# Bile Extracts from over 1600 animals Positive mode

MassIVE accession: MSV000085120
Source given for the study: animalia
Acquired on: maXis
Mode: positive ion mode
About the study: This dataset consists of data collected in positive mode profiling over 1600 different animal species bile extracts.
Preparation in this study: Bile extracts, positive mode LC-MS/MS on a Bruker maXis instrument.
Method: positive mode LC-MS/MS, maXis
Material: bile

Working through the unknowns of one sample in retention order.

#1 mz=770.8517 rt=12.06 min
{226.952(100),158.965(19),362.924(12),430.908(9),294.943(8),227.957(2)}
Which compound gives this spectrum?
Reads as salt cluster ion (C11H7O18F6Na10+).

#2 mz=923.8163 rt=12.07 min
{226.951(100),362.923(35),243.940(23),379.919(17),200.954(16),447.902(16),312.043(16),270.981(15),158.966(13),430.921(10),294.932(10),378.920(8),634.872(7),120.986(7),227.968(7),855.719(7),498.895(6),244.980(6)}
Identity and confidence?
Reads as salt cluster ion (C13H16NO24Na12K2+). A better scan would help confirm this.

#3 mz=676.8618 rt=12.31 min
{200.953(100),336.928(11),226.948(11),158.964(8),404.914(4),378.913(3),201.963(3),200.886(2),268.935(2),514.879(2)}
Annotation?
Reads as inorganic or metal-containing ion.
